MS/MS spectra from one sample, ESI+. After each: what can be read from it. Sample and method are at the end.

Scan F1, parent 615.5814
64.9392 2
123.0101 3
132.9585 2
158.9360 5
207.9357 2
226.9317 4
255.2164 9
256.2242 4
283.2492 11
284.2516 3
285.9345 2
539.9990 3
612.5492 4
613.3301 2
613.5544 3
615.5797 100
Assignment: Reads as inorganic or metal-containing ion. This scan alone may not settle the call. Retention 543 s.

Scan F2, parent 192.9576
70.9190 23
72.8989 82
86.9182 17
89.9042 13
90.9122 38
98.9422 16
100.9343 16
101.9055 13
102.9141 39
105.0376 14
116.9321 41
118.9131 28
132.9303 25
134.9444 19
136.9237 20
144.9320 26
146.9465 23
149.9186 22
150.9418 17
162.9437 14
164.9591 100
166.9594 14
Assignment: Reads as inorganic or metal-containing ion. Retention 568 s.

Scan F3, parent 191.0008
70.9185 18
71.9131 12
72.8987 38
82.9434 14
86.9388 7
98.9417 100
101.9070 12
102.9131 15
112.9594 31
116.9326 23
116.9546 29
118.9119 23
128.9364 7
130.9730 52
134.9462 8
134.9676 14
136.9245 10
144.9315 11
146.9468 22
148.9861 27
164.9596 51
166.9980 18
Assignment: Reads as inorganic or metal-containing ion. Retention 572 s.

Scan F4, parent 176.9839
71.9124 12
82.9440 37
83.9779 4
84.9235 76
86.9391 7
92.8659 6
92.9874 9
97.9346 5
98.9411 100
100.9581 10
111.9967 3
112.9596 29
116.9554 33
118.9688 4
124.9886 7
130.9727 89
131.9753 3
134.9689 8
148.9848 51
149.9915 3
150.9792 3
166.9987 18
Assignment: Reads as inorganic or metal-containing ion. Retention 573 s.

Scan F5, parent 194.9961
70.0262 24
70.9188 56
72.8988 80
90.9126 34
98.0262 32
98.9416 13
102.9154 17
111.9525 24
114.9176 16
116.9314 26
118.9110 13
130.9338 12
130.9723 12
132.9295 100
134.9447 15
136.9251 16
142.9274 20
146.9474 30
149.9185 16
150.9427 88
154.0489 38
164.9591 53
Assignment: Reads as inorganic or metal-containing ion. Retention 573 s.

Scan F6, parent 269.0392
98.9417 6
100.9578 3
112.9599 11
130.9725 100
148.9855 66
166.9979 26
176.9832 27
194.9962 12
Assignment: Reads as inorganic or metal-containing ion. Retention 574 s.

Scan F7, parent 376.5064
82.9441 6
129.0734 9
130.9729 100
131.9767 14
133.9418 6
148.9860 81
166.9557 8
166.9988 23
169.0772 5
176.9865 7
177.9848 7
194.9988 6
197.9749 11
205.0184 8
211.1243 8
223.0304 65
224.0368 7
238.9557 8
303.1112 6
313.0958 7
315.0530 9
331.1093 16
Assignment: Reads as inorganic or metal-containing ion. This scan alone may not settle the call. Retention 575 s.

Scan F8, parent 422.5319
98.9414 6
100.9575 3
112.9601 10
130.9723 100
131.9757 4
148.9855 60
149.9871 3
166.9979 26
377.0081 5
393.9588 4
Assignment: Reads as inorganic or metal-containing ion. Retention 578 s.

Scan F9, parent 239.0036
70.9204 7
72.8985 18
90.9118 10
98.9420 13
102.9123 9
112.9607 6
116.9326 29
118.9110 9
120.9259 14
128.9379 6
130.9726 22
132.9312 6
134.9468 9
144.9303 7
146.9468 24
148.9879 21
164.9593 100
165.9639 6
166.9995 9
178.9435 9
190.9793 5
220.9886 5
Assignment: Reads as inorganic or metal-containing ion. Retention 588 s.

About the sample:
Source: Micrococcus sp.
Mass spectrometer: impact HD
Study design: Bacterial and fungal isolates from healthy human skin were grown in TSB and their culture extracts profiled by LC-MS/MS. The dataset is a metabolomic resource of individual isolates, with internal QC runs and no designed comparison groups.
Material: culture extract of skin isolate
Medium: TSB
Extract: SPE HLB, 100% MeOH elution
Setting: human skin isolate
Study: Human Skin Microbiome Isolates
